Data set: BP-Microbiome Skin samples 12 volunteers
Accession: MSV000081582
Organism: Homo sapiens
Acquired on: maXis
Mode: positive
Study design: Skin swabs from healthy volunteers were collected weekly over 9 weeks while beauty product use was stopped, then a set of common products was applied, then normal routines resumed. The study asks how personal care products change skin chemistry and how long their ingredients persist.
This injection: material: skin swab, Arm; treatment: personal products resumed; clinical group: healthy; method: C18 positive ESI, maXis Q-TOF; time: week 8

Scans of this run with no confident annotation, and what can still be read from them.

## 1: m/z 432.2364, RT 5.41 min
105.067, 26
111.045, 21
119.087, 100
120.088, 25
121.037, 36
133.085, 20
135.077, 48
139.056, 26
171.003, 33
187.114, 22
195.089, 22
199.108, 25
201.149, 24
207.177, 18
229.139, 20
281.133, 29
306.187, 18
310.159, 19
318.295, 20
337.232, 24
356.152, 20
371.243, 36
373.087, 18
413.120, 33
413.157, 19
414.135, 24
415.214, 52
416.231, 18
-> Composition C24H34NO6+; not identified further. This scan alone may not settle the call. Much of the strong signal is not assigned to this ion.

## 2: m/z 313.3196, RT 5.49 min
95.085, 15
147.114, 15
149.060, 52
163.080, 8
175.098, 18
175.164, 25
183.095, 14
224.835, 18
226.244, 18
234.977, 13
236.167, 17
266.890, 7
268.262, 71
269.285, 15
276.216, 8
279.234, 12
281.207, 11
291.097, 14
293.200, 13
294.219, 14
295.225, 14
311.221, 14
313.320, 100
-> Ion formula probably C19H41N2O+. This scan alone may not settle the call. Much of the strong signal is not assigned to this ion.

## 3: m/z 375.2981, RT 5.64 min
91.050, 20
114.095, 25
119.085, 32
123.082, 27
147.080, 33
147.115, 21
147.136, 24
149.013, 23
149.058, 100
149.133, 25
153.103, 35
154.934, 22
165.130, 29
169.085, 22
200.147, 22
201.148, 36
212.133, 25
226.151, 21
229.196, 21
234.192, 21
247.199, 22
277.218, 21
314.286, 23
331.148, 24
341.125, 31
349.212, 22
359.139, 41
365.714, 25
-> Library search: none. No formula scored well. Small ions: 153.103 C8H13N2O+, 149.133 C11H17+, 119.085 C9H11+.

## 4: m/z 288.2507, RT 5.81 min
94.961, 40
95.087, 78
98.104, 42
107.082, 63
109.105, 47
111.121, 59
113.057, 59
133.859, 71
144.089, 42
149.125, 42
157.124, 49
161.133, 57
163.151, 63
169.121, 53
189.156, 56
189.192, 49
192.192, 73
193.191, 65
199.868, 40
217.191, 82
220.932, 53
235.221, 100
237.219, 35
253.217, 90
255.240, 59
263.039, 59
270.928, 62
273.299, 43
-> Ion formula probably C16H34NO3+. This scan alone may not settle the call. Much of the strong signal is not assigned to this ion.

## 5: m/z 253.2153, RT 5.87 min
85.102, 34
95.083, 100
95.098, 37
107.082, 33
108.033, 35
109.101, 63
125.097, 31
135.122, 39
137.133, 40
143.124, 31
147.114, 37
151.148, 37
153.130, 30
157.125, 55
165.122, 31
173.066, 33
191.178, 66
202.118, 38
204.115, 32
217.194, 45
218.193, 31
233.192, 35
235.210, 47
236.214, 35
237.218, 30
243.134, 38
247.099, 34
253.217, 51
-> Ion formula probably C16H29O2+. Much of the strong signal is not assigned to this ion.

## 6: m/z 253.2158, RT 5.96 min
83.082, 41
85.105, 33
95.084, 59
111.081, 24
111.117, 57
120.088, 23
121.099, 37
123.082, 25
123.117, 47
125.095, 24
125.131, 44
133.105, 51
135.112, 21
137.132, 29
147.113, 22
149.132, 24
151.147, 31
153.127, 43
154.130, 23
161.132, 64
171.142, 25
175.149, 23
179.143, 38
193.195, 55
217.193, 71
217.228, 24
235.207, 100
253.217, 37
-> Composition C16H29O2+; not identified further.

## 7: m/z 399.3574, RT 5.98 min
296.295, 100 = C19H38NO+
297.296, 19
399.358, 22 = C23H47N2O3+ (precursor)
-> Likely pendecamaine, CCCCCCCCCCCCCCCC(=O)NCCC[N+](C)(C)CC(=O)[O-] or a close isomer (C23H46N2O3, [M+H]+). Likely class: Carboxylic acids and derivatives. (p = 0.80).
Possible structures for C23H46N2O3 [M+H]+ (probability): 0.80 pendecamaine, CCCCCCCCCCCCCCCC(=O)NCCC[N+](C)(C)CC(=O)[O-] | 0.20 something else

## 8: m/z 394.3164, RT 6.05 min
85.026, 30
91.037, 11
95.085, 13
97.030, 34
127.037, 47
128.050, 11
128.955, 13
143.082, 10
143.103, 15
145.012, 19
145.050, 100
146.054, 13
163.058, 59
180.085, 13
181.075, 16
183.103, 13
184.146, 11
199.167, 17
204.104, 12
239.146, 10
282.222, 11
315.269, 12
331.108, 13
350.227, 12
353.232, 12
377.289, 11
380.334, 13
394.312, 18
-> Ion formula probably C20H44NO6+. Much of the strong signal is not assigned to this ion.

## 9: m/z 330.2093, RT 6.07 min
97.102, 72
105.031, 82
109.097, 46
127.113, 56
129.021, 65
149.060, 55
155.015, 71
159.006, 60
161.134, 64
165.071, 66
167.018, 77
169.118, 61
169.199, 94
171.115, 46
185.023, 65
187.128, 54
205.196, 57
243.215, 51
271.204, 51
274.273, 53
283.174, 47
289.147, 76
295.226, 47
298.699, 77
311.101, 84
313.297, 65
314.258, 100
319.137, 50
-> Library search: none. No formula scored well. Small ions: 127.113 C8H15O+, 97.102 C7H13+.

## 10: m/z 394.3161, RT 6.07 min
81.068, 10
85.029, 20 = C4H5O2+
85.050, 9
91.037, 14
95.093, 10
97.031, 11
109.027, 12
127.037, 9 = C6H7O3+
133.088, 11
145.049, 100 = C6H9O4+
150.027, 9
163.061, 31 = C6H11O5+
164.069, 12
165.066, 9
167.106, 14 = C10H15O2+
170.032, 11
180.084, 23
181.087, 17 = C10H13O3+
207.051, 11
216.186, 10
232.267, 9
236.027, 9
274.106, 9
318.189, 11
327.264, 9
361.288, 9
392.310, 9
394.321, 9
-> Ion formula probably C20H44NO6+. (p = 0.57).
Possible structures for C20H40O6 [M+NH4]+ (probability): 0.38 2-(hydroxymethyl)-6-tetradecoxyoxane-3,4,5-triol, CCCCCCCCCCCCCCOC1OC(CO)C(O)C(O)C1O | 0.62 something else

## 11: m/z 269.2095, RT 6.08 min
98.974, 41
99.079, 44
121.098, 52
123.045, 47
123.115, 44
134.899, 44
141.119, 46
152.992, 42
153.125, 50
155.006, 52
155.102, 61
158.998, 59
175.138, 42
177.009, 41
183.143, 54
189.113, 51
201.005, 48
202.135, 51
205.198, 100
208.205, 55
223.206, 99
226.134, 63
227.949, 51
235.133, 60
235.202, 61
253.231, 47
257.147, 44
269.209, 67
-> Ion formula probably C16H29O3+. This scan alone may not settle the call. Much of the strong signal is not assigned to this ion.

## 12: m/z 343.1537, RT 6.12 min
105.033, 25 = C7H5O+
163.075, 100 = C10H11O2+
164.078, 13
-> [M+H]+ of C20H22O5; best candidate, uncertain: Di(propylene glycol) dibenzoate, CC(COCC(C)OC(=O)c1ccccc1)OC(=O)c1ccccc1. This scan alone may not settle the call. (p = 0.56).
Possible structures for C20H22O5 [M+H]+ (probability): 0.56 Di(propylene glycol) dibenzoate, CC(COCC(C)OC(=O)c1ccccc1)OC(=O)c1ccccc1 | 0.07 2-(2-benzoyloxypropoxy)propyl benzoate, CC(COC(=O)c1ccccc1)OCC(C)OC(=O)c1ccccc1 | 0.05 3-(3-benzoyloxypropoxy)propyl benzoate, O=C(OCCCOCCCOC(=O)c1ccccc1)c1ccccc1 | 0.32 something else

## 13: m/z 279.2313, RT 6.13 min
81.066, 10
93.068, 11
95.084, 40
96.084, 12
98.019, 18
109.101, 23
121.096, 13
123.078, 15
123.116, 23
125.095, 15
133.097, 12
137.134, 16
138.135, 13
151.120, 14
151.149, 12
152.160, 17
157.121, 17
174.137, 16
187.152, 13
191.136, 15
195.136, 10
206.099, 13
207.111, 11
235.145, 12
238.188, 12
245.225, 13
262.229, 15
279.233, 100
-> Ion formula probably C18H31O2+.

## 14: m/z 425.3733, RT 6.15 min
125.088, 5
133.092, 5
149.093, 4 = C5H13N2O3+
291.884, 6
321.046, 4
322.309, 100 = C21H40NO+
322.360, 5
323.314, 26
327.011, 4
381.285, 4
420.169, 5
425.376, 18 = C25H49N2O3+ (precursor)
-> Ion formula probably C25H49N2O3+. (p = 0.57).
Possible structures for C25H48N2O3 [M+H]+ (probability): 0.45 CCCCCCCCC=CCCCCCCCC(=O)NCCC[N+](C)(C)CC(=O)[O-] | 0.55 something else

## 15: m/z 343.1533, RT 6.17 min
104.069, 7
104.947, 10
105.033, 27 = C7H5O+
106.040, 7
115.072, 7
135.120, 8
137.136, 10
163.075, 100 = C10H11O2+
163.099, 11
163.143, 7
164.077, 16
164.097, 6
171.107, 7
209.124, 7
215.180, 8
217.145, 7
251.197, 7
265.174, 6
281.287, 9
296.302, 9
297.193, 6
316.217, 6
324.278, 8
325.173, 13
325.206, 6
326.174, 7
327.188, 6
341.350, 14
-> [M+H]+ of C20H22O5; best candidate, uncertain: Di(propylene glycol) dibenzoate, CC(COCC(C)OC(=O)c1ccccc1)OC(=O)c1ccccc1. (p = 0.54).
Possible structures for C20H22O5 [M+H]+ (probability): 0.54 Di(propylene glycol) dibenzoate, CC(COCC(C)OC(=O)c1ccccc1)OC(=O)c1ccccc1 | 0.07 2-(2-benzoyloxypropoxy)propyl benzoate, CC(COC(=O)c1ccccc1)OCC(C)OC(=O)c1ccccc1 | 0.07 3-(3-benzoyloxypropoxy)propyl benzoate, O=C(OCCCOCCCOC(=O)c1ccccc1)c1ccccc1 | 0.32 something else
